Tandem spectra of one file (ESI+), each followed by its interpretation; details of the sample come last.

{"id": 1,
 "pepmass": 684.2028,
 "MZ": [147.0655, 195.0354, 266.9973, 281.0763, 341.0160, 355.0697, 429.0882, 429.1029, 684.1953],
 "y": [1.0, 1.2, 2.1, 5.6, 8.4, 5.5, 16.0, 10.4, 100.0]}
Likely siloxane background ion. (p = 0.95). Retention time: 8.1 min.

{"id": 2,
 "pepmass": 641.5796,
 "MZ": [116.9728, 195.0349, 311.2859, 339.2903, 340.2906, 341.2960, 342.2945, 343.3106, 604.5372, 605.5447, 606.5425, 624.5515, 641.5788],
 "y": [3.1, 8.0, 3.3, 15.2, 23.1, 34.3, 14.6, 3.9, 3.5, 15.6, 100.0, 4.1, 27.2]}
Ion formula probably C41H78NaO3+. This ion alone may not settle the call. Retention time: 8.1 min.

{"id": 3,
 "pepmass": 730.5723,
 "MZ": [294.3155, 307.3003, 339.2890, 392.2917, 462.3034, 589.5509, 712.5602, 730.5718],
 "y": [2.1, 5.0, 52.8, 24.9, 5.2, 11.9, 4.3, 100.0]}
Tentatively the lipid PE O-36:2 (C41H80NO7P, [M+H]+). (p = 0.55). Retention time: 7.7 min.
Fragment ions: m/z 294.3155 C20H40N+; m/z 307.3003 C21H39O+; m/z 339.2890 C21H39O3+; m/z 392.2917 C20H43NO4P+; m/z 730.5718 C41H81NO7P+ precursor

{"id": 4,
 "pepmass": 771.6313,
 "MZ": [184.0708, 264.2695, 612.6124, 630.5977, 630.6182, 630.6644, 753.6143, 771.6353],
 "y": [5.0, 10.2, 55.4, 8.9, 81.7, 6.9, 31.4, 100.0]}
Ion formula probably C44H88N2O6P+. This scan alone may not settle the call. (p = 0.86). Retention time: 7.8 min.
Fragment ions: m/z 264.2695 C18H34N+; m/z 630.5977 C38H81NO3P+; m/z 630.6182 C42H80NO2+; m/z 771.6353 C44H88N2O6P+ precursor

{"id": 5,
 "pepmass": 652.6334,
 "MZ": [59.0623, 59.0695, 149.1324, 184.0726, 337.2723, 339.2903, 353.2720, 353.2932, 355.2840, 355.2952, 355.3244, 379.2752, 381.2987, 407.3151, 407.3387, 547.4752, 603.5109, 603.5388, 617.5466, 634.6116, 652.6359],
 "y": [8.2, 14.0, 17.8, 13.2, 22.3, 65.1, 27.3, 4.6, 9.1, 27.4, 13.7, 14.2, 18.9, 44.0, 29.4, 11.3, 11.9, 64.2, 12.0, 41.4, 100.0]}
Likely inorganic or metal-containing ion. This scan alone may not settle the call. (p = 0.78). Retention time: 8.0 min.

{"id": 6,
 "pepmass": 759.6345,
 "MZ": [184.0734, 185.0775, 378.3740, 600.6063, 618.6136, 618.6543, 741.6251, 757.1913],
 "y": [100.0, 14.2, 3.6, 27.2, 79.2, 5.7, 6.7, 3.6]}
Ion formula probably C43H88N2O6P+. (p = 0.86). Retention time: 8.1 min.
Fragment ions: m/z 184.0734 C5H15NO4P+; m/z 600.6063 C41H78NO+; m/z 618.6543 C42H84NO+; m/z 741.6251 C43H86N2O5P+ loss of H2O

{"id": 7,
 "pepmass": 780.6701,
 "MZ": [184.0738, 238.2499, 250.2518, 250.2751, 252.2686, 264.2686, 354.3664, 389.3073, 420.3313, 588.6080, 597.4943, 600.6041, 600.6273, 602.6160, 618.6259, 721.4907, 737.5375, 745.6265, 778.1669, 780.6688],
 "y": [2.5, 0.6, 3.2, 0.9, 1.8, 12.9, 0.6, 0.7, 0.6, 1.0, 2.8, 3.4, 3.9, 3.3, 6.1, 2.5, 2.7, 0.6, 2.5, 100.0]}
The ion is C47H90NO7+. This scan alone may not settle the call. Retention time: 8.2 min.

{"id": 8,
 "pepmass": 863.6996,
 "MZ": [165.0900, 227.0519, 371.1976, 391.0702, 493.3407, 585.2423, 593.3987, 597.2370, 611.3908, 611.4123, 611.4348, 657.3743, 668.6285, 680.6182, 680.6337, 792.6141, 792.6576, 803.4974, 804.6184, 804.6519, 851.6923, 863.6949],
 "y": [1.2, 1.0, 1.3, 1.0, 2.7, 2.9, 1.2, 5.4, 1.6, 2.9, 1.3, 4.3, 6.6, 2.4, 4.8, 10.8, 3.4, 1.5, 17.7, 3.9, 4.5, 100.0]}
The ion is C49H97N2NaO6P+. This scan alone may not settle the call. Retention time: 8.4 min.

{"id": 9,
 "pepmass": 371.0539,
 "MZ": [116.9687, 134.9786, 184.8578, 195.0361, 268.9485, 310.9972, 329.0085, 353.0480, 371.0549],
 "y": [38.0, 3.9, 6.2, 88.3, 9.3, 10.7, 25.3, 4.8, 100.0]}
Likely metal adduct ion. (p = 0.78). Retention time: 8.3 min.

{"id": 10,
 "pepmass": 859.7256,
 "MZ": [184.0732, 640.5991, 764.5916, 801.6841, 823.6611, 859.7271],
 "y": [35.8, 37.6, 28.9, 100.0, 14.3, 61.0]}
Ion formula probably C49H100N2O7P+. This scan alone may not settle the call. (p = 0.72). Retention time: 8.0 min.
Fragment ions: m/z 184.0732 C5H15NO4P+; m/z 801.6841 C46H94N2O6P+ loss of C3H6O; m/z 859.7271 C49H100N2O7P+ precursor

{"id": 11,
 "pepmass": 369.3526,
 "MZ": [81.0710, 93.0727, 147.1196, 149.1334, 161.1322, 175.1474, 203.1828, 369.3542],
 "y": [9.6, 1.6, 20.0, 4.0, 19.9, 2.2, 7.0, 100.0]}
The ion is C27H45+. This scan alone may not settle the call. Retention time: 8.0 min.

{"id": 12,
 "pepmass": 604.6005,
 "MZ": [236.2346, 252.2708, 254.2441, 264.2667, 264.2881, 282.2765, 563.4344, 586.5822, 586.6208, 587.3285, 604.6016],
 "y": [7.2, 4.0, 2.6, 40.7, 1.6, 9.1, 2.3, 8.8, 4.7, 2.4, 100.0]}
Ion formula probably C40H78NO2+. This scan alone may not settle the call. Retention time: 7.9 min.

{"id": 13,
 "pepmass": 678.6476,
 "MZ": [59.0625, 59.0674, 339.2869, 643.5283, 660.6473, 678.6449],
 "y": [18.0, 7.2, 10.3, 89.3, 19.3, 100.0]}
Likely inorganic or metal-containing ion. This scan alone may not settle the call. (p = 0.75). Retention time: 8.0 min.

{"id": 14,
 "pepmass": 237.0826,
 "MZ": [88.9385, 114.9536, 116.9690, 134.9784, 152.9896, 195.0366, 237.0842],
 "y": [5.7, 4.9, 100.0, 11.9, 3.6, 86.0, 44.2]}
Probably not a sample metabolite as such: calcium adduct ion, CaC8H21O3S+. (p = 0.93). Retention time: 8.3 min.

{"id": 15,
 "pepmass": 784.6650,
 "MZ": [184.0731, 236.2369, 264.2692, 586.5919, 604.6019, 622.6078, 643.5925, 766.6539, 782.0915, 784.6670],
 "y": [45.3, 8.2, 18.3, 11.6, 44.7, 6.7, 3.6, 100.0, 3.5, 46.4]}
Neutral losses: H2O to 766.6539, C6H12O6 to 604.6019. Retention time: 7.9 min.

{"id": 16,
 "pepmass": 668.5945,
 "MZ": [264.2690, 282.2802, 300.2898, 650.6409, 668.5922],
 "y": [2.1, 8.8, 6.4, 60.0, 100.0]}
The ion is C42H79NNaO3+. This ion alone may not settle the call. Retention time: 8.1 min.

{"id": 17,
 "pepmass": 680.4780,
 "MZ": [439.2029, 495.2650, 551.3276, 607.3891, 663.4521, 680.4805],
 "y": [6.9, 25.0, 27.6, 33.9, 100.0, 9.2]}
[M+NH4]+ of C42H63O4P, probably Tris(2,4-di-tert-butylphenyl)phosphate, CC(C)(C)c1ccc(OP(=O)(Oc2ccc(C(C)(C)C)cc2C(C)(C)C)Oc2ccc(C(C)(C)C)cc2C(C)(C)C)c(C(C)(C)C)c1. Likely class: Organic phosphoric acids and derivatives. (p = 0.73). Retention time: 7.6 min.
Fragment ions: m/z 439.2029 C26H32O4P+; m/z 495.2650 C30H40O4P+; m/z 551.3276 C34H48O4P+; m/z 607.3891 C38H56O4P+ loss of C4H11N; m/z 663.4521 C42H64O4P+ loss of NH3; m/z 680.4805 C42H67NO4P+ precursor
Ranked candidates for C42H63O4P [M+NH4]+: Tris(2,4-di-tert-butylphenyl)phosphate, CC(C)(C)c1ccc(OP(=O)(Oc2ccc(C(C)(C)C)cc2C(C)(C)C)Oc2ccc(C(C)(C)C)cc2C(C)(C)C)c(C(C)(C)C)c1, p=0.73; tris(3,5-ditert-butylphenyl) phosphate, CC(C)(C)c1cc(OP(=O)(Oc2cc(C(C)(C)C)cc(C(C)(C)C)c2)Oc2cc(C(C)(C)C)cc(C(C)(C)C)c2)cc(C(C)(C)C)c1, p=0.04; not listed, p=0.23

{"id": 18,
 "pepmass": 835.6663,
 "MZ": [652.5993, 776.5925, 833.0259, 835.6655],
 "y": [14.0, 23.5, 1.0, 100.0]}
Likely the lipid SM 42:2;O2 (C47H93N2O6P, [M+Na]+). (p = 0.82). Retention time: 7.8 min.
Fragment ions: m/z 652.5993 C42H79NNaO2+; m/z 776.5925 C44H84NNaO6P+ loss of C3H9N; m/z 835.6655 C47H93N2NaO6P+ precursor

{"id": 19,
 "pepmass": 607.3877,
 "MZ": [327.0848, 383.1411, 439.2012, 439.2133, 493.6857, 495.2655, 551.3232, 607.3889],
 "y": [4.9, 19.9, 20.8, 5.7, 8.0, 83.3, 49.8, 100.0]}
Ion C38H56O4P+, likely [M+H]+ of C38H55O4P; structure open. (p = 0.86). Retention time: 7.6 min.
Fragment ions: m/z 383.1411 C22H24O4P+; m/z 439.2012 C26H32O4P+; m/z 495.2655 C30H40O4P+; m/z 607.3889 C38H56O4P+ precursor
Ranked candidates for C38H55O4P [M+H]+: CC(C)(C)c1ccc(OP(=O)(Oc2ccc(C(C)(C)C)cc2C(C)(C)C)Oc2ccc(C(C)(C)C)cc2C(C)(C)C)cc1 (in silico), p=0.16; (2-tert-butylphenyl) bis(2,4-ditert-butylphenyl) phosphate, CC(C)(C)c1ccc(OP(=O)(Oc2ccccc2C(C)(C)C)Oc2ccc(C(C)(C)C)cc2C(C)(C)C)c(C(C)(C)C)c1, p=0.04; not listed, p=0.80

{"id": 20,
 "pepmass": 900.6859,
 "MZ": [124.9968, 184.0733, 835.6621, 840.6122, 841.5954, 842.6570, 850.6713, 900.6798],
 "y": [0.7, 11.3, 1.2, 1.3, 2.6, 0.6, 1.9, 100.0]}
Ion formula probably C54H95NO7P+. (p = 0.54). Retention time: 7.8 min.
Fragment ions: m/z 184.0733 C5H15NO4P+; m/z 850.6713 C50H93NO7P+ loss of C4H2; m/z 900.6798 C54H95NO7P+ precursor

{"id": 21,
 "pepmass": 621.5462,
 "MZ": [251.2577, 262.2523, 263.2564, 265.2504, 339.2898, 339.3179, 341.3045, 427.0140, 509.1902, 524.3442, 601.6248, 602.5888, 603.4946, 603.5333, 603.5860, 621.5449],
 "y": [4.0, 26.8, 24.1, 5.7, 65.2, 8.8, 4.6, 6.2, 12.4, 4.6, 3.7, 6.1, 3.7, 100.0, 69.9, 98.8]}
Ion formula probably C39H73O5+. Retention time: 8.1 min.
Fragment ions: m/z 339.2898 C21H39O3+; m/z 341.3045 C21H41O3+; m/z 603.5333 C39H71O4+ loss of H2O; m/z 621.5449 C39H73O5+ precursor

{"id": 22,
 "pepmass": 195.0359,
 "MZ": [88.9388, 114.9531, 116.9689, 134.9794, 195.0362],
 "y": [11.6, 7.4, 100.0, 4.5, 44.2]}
Likely inorganic or metal-containing ion. (p = 0.80). Retention time: 8.4 min.

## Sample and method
Source: Homo sapiens
Material: plasma
Method: QTOF positive mode
Data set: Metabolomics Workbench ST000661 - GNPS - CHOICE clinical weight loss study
